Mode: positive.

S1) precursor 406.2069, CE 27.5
55.0187:205[C3H3O+] 79.0548:163[C6H7+] 81.0340:297[C5H5O+] 81.0704:257[C6H9+] 91.0546:165[C7H7+] 93.0704:182[C7H9+] 95.0495:168[C6H7O+] 95.0860:130[C7H11+] 121.0648:193[C8H9O+] 177.1273:217[C12H17O+] 207.1376:466[C13H19O2+] 261.1487:232[C16H21O3+] 289.1431:501[C17H21O4+] 307.1535:999 325.1641:480 335.1483:450 353.1591:885 371.1700:197[C18H27O8+ (H2O + NH3 lost)]
Ion C18H32NO9+, likely [M+NH4]+ of C18H28O9; structure open. (p = 0.91).

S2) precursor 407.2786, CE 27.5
67.0550:308[C5H7+] 69.0705:182[C5H9+] 79.0548:303[C6H7+] 81.0705:412[C6H9+] 83.0610:248 84.0449:833 91.0547:328[C7H7+] 93.0704:279[C7H9+] 95.0858:289[C7H11+] 105.0701:429[C8H9+] 119.0857:315[C9H11+] 129.0654:382 130.0498:999 131.0858:220[C10H11+] 147.0765:369 353.2463:176 371.2556:253 389.2681:584
Ion formula C24H39O5+; adduct and structure open. (p = 0.98).

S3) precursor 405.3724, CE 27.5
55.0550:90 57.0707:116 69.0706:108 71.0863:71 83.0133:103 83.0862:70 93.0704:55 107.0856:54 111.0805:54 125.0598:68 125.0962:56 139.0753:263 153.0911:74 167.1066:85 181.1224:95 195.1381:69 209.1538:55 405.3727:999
Fragments with one fitting formula: 125.0962 C8H13O+, 125.0598 C7H9O2+, 111.0805 C7H11O+, 107.0856 C8H11+, 93.0704 C7H9+, 83.0133 C4H3O2+.

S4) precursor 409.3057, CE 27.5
55.0551:27 56.0503:35 67.0550:122[C5H7+] 69.0706:36 79.0549:34 81.0705:128[C6H9+] 83.0610:256[C4H7N2+] 84.0449:847[C4H6NO+] 93.0703:36 95.0860:105[C7H11+] 101.0713:99[C4H9N2O+] 102.0552:50[C4H8NO2+] 109.1014:38 129.0659:358[C5H9N2O2+] 130.0499:999[C5H8NO3+] 147.0763:312[C5H11N2O3+] 263.2368:62[C18H31O+]
A weak lead: FA 18:2 amide of glutamine, C23H40N2O4, [M+H]+. (p = 0.55).

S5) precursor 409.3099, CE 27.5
67.0550:104[C5H7+] 81.0707:80[C6H9+] 95.0860:138[C7H11+] 105.0701:118[C8H9+] 107.0859:63[C8H11+] 109.1015:138[C8H13+] 119.0859:101[C9H11+] 121.1016:69[C9H13+] 123.0805:67[C8H11O+] 133.1013:64[C10H13+] 135.1167:63[C10H15+] 151.0753:999[C9H11O2+] 189.1638:66[C14H21+] 191.1068:191[C12H15O2+] 203.1794:104[C15H23+] 205.1223:172[C13H17O2+] 245.2268:69[C18H29+] 409.3091:155[C28H41O2+ precursor]
Tentative composition C28H41O2+. The call may need more than this one scan. (p = 0.76).

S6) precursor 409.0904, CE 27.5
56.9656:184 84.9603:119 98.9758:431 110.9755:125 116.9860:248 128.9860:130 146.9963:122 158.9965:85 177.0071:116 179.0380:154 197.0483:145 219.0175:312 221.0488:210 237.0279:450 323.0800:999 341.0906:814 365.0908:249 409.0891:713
No confident match or formula.

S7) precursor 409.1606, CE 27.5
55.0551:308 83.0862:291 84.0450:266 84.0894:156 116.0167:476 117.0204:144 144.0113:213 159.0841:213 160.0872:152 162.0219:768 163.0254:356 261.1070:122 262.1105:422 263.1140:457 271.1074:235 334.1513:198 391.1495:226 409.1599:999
Fragments with one fitting formula: 160.0872 C9H10N3+, 84.0450 C4H6NO+. Possible markers: 84.0450 (glutamate or glutamine fragment).

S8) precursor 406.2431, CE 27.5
85.0290:101[C4H5O2+] 107.0857:147[C8H11+] 109.1016:119[C8H13+] 121.1013:647[C9H13+] 137.0232:235[C7H5O3+] 151.1115:106[C10H15O+] 173.1322:126[C13H17+] 191.1429:392[C13H19O+] 209.1535:226[C13H21O2+] 217.0498:113[C12H9O4+] 227.1641:999[C13H23O3+] 323.0554:226 337.0704:196 349.0705:111 351.0857:243 361.0704:241 379.0811:376 389.0656:181
Ion C19H36NO8+, likely [M+NH4]+ of C19H32O8; structure open. (p = 0.80).
Possible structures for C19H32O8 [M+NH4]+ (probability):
- 9,13-Dihydroxy-4-megastigmen-3-one 9-glucoside, CC(CCC1C(CO)=CC(=O)CC1(C)C)OC1OC(CO)C(O)C(O)C1O: 0.14
- Dihydroroseoside, CC(C=CC1(O)C(C)CC(=O)CC1(C)C)OC1OC(CO)C(O)C(O)C1O: 0.12
- CC(O)CCC1C(COC2OC(CO)C(O)C(O)C2O)=CC(=O)CC1(C)C: 0.07
- CC(=O)C=CC1C(C)C(OC2OC(CO)C(O)C(O)C2O)C(O)CC1(C)C: 0.05
- not listed: 0.62

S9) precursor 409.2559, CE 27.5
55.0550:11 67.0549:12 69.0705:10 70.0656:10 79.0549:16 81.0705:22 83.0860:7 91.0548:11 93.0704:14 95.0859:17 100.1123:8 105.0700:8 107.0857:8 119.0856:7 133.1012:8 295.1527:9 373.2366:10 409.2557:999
Neutral losses: 2 H2O to 373.2366. Fragments with one fitting formula: 133.1012 C10H13+, 119.0856 C9H11+, 107.0857 C8H11+, 105.0700 C8H9+, 100.1123 C6H14N+, 95.0859 C7H11+, 93.0704 C7H9+, 91.0548 C7H7+, 83.0860 C6H11+, 70.0656 C4H8N+. Possible markers: 91.0548 (benzyl or tropylium), 70.0656 (proline immonium).

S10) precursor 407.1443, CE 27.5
107.0857:258[C8H11+] 163.1116:283[C11H15O+] 169.0859:388[C9H13O3+] 227.0811:185[C13H11N2O2+] 227.1276:294[C12H19O4+] 241.0970:188[C14H13N2O2+] 265.0971:262[C16H13N2O2+] 269.0917:415[C15H13N2O3+] 279.0759:246 293.0919:370[C17H13N2O3+] 297.0869:571[C16H13N2O4+] 311.1022:198 315.0965:270 323.0550:209 333.1074:221 339.0967:454 357.1078:251[C18H17N2O6+ (CH6O2 lost)] 389.1336:999
Ion C19H23N2O8+, likely [M+H]+ of C19H22N2O8; structure open. (p = 0.88).

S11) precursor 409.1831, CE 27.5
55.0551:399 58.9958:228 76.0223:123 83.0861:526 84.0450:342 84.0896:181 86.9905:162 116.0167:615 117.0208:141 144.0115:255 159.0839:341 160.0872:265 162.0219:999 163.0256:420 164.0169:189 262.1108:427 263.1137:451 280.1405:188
Neutral losses: C5H7NO3 to 280.1405. Fragments with one fitting formula: 160.0872 C9H10N3+, 84.0450 C4H6NO+, 83.0861 C6H11+. Possible markers: 84.0450 (glutamate or glutamine fragment).

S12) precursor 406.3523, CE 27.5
57.0708:58[C4H9+] 70.0659:230[C4H8N+] 71.0861:24[C5H11+] 72.0813:23[C4H10N+] 84.0812:34[C5H10N+] 86.0969:34[C5H12N+] 88.0762:96[C4H10NO+] 89.0602:20 102.0917:57[C5H12NO+] 114.0914:22[C6H12NO+] 132.1020:60[C6H14NO2+] 146.1175:57[C7H16NO2+] 212.2371:24[C14H30N+] 256.2633:201[C16H34NO+] 300.2896:273[C18H38NO2+] 344.3155:119 388.3423:21[C22H46NO4+ (H2O lost)] 406.3524:999[C22H48NO5+ precursor]
[M+H]+ of C22H47NO5; a weak lead is CCCCCCCCCCCCN(CCOCCO)CCOCCOCCO or something close to it. Class: Organonitrogen compounds. (p = 0.69).
Possible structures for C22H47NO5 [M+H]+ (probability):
- CCCCCCCCCCCCN(CCOCCO)CCOCCOCCO: 0.69
- CCCCCCCCCCCCN(CCO)CCOCCOCCOCCO: 0.03
- not listed: 0.28

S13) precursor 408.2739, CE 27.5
68.0503:21 69.0580:31 70.0659:47[C4H8N+] 83.0735:46 84.0813:26 226.1801:22 236.1645:61[C14H22NO2+] 238.1799:42[C14H24NO2+] 254.1750:999[C14H24NO3+] 255.1787:46 282.1698:375[C15H24NO4+] 380.2787:20 408.2746:75[C23H38NO5+ precursor]
Tentative composition C23H38NO5+. (p = 0.51).

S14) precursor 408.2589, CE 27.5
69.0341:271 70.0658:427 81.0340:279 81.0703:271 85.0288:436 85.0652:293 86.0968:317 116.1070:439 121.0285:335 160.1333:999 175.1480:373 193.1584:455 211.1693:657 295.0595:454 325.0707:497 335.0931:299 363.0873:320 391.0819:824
Fragments with one fitting formula: 160.1333 C8H18NO2+, 116.1070 C6H14NO+, 86.0968 C5H12N+, 85.0652 C5H9O+, 85.0288 C4H5O2+, 81.0703 C6H9+, 81.0340 C5H5O+, 69.0341 C4H5O+. Possible markers: 86.0968 (leucine or isoleucine immonium).

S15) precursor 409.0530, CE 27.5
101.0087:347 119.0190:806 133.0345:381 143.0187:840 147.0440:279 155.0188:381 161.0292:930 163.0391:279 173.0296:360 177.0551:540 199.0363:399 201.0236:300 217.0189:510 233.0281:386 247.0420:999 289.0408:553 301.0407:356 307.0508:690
Not annotated.

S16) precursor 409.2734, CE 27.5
67.0550:194[C5H7+] 81.0705:312[C6H9+] 91.0548:358[C7H7+] 93.0704:439[C7H9+] 95.0496:492[C6H7O+] 95.0859:330[C7H11+] 105.0702:999[C8H9+] 107.0860:224[C8H11+] 119.0857:655[C9H11+] 131.0856:262[C10H11+] 145.1012:331[C11H13+] 147.1167:430[C11H15+] 157.1012:202[C12H13+] 165.0909:341[C10H13O2+] 175.1118:268[C12H15O+] 221.1534:626[C14H21O2+] 234.1610:200[C15H22O2+•] 409.2731:318[C27H37O3+ precursor]
Ion C27H37O3+, likely [M+H]+ of C27H36O3; structure open. (p = 0.80).
Possible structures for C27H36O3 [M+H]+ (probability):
- Apo-10'-violaxanthal, CC(C=CC=O)=CC=CC=C(C)C=CC=C(C)C=CC12OC1(C)CC(O)CC2(C)C: 0.23
- CC(C=CC=O)=CC=CC=C(C)C=CC=C(C)C1C=C2C(C)(C)CC(O)CC2(C)O1 (in silico): 0.05
- CC(=O)CCCC(C)(C)C(=O)C=CC(C)=CC=CC(C)=CC=CC=C(C)C=CC=O: 0.03
- not listed: 0.69

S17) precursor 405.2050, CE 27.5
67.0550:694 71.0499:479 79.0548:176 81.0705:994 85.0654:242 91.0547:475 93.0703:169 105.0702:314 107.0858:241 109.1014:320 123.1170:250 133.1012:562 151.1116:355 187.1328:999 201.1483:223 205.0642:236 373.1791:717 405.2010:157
Neutral losses: CH4O to 373.1791. Fragments with one fitting formula: 151.1116 C10H15O+, 133.1012 C10H13+, 123.1170 C9H15+, 109.1014 C8H13+, 107.0858 C8H11+, 105.0702 C8H9+, 93.0703 C7H9+, 91.0547 C7H7+, 85.0654 C5H9O+, 81.0705 C6H9+, 79.0548 C6H7+. Possible markers: 91.0547 (benzyl or tropylium). Ranked ion formulas (unconfirmed): C18H33N2O6S+, score 0.42.

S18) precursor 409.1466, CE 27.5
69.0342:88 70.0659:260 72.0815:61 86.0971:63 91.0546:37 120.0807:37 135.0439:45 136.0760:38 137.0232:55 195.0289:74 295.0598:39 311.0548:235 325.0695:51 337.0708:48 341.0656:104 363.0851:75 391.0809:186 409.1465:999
Fragments with one fitting formula: 137.0232 C7H5O3+, 136.0760 C8H10NO+, 120.0807 C8H10N+, 91.0546 C7H7+, 86.0971 C5H12N+. Possible markers: 86.0971 (leucine or isoleucine immonium).

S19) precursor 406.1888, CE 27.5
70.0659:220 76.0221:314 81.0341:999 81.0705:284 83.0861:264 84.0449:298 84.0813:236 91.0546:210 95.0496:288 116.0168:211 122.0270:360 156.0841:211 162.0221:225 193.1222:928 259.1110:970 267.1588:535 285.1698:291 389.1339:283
Fragments with one fitting formula: 95.0496 C6H7O+, 91.0546 C7H7+, 84.0813 C5H10N+, 84.0449 C4H6NO+, 83.0861 C6H11+, 81.0705 C6H9+, 81.0341 C5H5O+. Possible markers: 91.0546 (benzyl or tropylium), 84.0813 (lysine or pipecolate immonium), 84.0449 (glutamate or glutamine fragment).

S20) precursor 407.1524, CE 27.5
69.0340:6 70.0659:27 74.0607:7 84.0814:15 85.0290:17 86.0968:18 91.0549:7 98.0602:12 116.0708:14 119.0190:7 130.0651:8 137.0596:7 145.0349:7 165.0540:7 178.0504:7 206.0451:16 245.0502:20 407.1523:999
Fragments with one fitting formula: 130.0651 C9H8N+, 116.0708 C5H10NO2+, 98.0602 C5H8NO+, 86.0968 C5H12N+, 85.0290 C4H5O2+, 84.0814 C5H10N+, 69.0340 C4H5O+. Possible markers: 130.0651 (indole methylene), 86.0968 (leucine or isoleucine immonium), 84.0814 (lysine or pipecolate immonium).

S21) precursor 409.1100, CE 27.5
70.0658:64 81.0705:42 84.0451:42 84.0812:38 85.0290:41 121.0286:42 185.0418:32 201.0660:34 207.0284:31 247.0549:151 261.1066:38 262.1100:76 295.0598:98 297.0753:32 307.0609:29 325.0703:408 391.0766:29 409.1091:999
Fragments with one fitting formula: 85.0290 C4H5O2+, 84.0812 C5H10N+.

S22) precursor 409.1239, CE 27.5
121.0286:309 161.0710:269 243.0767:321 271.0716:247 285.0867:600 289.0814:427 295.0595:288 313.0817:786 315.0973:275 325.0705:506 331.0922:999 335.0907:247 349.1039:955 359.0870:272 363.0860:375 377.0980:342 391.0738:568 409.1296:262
Neutral losses: CH4O to 377.0980, C2H4O2 to 349.1039.

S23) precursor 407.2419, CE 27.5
55.0551:194[C4H7+] 67.0549:255[C5H7+] 69.0707:145[C5H9+] 79.0548:223[C6H7+] 81.0705:304[C6H9+] 91.0547:253[C7H7+] 93.0703:191[C7H9+] 95.0496:118[C6H7O+] 95.0858:169[C7H11+] 105.0701:185[C8H9+] 107.0857:146[C8H11+] 119.0857:116[C9H11+] 121.1015:99[C9H13+] 131.0854:148[C10H11+] 251.1644:107[C15H23O3+] 371.2209:999 389.2279:229 407.2392:211[C23H35O6+ precursor]
Ion C23H35O6+, likely [M+H]+ of C23H34O6; structure open. Class: Steroids and steroid derivatives. (p = 0.78).
Possible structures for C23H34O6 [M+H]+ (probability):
- Strophanthidol, CC12CCC3C(CCC4(O)CC(O)CCC34CO)C1(O)CCC2C1=CC(=O)OC1: 0.38
- CC12CC(O)C(O)CC1CCC1C2CCC2(C)C(C3=CC(=O)OC3)CC(O)C12O: 0.04
- not listed: 0.58

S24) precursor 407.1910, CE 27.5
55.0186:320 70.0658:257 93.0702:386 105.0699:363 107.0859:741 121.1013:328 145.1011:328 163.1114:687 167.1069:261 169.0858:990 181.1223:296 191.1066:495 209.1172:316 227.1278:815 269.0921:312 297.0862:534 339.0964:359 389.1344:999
Neutral losses: C6H12O6 to 227.1278. Fragments with one fitting formula: 145.1011 C11H13+, 121.1013 C9H13+, 107.0859 C8H11+, 105.0699 C8H9+, 93.0702 C7H9+.

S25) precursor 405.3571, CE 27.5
55.0550:22 57.0341:29 57.0707:999[C4H9+] 59.0500:444[C3H7O+] 69.0702:35 71.0862:672[C5H11+] 83.0860:29 85.1017:537[C6H13+] 99.1171:81[C7H15+] 113.1328:34 117.0913:117[C6H13O2+] 271.2631:25 349.8838:22
Tentative composition C23H49O5+. (p = 0.81).

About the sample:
Species named by the depositors: Passiflora edulis
Instrument: Q Exactive
Project: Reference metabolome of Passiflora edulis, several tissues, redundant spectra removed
